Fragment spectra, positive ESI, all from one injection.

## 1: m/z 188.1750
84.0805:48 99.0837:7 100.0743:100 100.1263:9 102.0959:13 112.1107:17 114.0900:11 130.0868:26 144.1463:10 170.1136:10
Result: Fragment formulas: 114.0900 C6H12NO+, 84.0805 C5H10N+. C9H22N3O+; most likely C9H21N3O as [M+H]+. No structure assigned. Observed at 0.2 min.

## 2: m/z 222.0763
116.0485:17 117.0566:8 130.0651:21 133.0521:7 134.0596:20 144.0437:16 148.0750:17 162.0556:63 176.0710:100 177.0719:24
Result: Losses from the precursor: CH2O2 to 176.0710, C2H4O2 to 162.0556, C2H2O3 to 148.0750. Peaks explained: 134.0596 C8H8NO+, 130.0651 C9H8N+. Best ion formula, uncertain: C11H12NO4+. Observed at 0.4 min.

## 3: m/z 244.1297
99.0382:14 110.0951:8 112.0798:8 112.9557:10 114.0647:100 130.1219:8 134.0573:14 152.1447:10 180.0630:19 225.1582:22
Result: Not annotated. Observed at 0.6 min.

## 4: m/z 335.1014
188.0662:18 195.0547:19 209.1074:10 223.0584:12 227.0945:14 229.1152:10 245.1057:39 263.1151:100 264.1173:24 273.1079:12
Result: Candidate ion formulas, none certain: C11H19N4O6S+ (88% of fragment height). Observed at 1.1 min.

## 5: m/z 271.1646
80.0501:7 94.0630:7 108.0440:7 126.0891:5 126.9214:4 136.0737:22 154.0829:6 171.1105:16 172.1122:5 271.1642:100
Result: Fragments with one fitting formula: 108.0440 C6H6NO+. Observed at 2.3 min.

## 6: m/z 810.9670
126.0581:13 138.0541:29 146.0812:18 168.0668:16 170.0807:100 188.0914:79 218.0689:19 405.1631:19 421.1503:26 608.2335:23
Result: Fragments with one fitting formula: 170.0807 C8H12NO3+, 146.0812 C6H12NO3+. Observed at 2.4 min.

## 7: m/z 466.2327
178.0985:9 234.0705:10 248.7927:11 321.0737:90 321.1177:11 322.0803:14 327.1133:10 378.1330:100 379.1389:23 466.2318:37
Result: Main product ions: 378.1330 C22H20NO5+, 322.0803 C17H12N3O4+, 321.0737 C19H13O5+. Best ion formula, uncertain: C26H32N3O5+. Observed at 2.9 min.

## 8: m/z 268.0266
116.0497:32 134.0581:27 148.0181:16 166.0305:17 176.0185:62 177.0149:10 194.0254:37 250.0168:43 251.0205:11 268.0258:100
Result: Losses from the precursor: H2O to 250.0168, C2H2O3 to 194.0254. Assigned ions: 250.0168 C11H8NO4S+, 194.0254 C9H8NO2S+, 116.0497 C8H6N+. Best ion formula, uncertain: C11H10NO5S+. Observed at 3.0 min.

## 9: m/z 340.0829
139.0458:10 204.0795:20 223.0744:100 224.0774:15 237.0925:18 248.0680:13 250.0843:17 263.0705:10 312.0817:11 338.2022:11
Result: Best ion formula, uncertain: C18H14NO6+. This scan alone may not settle the call. Observed at 3.3 min.
Candidates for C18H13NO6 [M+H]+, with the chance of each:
- 3,4-bis(4-hydroxyphenyl)-1H-pyrrole-2,5-dicarboxylic acid, O=C(O)c1[nH]c(C(=O)O)c(-c2ccc(O)cc2)c1-c1ccc(O)cc1 0.24
- 3,4-bis(3-hydroxyphenyl)-1H-pyrrole-2,5-dicarboxylic acid, O=C(O)c1[nH]c(C(=O)O)c(-c2cccc(O)c2)c1-c1cccc(O)c1 0.08
- O=C(O)c1ccc2nc(C(=O)O)cc(Cc3ccc(O)c(O)c3)c2c1 0.07
- O=C(O)c1cc2cc(O)c(O)cc2c(Cc2ccc3c(c2)OCO3)n1 0.03
- none of these 0.58

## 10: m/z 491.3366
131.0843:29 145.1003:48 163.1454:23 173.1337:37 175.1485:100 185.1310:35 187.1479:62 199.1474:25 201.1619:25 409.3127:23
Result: Fragments with one fitting formula: 145.1003 C11H13+. Observed at 4.3 min.

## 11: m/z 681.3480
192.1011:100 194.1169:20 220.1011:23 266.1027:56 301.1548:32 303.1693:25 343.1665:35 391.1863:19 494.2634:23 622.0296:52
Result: Best ion formula, uncertain: C36H49N4O9+. Observed at 4.6 min.

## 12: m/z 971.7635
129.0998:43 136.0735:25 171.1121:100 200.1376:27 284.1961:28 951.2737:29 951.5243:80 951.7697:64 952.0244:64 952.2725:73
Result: Unknown. Observed at 4.9 min.

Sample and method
Sample origin: Mus musculus
MS platform: impact
Sample: material: caecum tissue; extract: methanol-water (1:1); method: C18 RP-UHPLC, Bruker Maxis Impact, positive ESI; health: healthy
Data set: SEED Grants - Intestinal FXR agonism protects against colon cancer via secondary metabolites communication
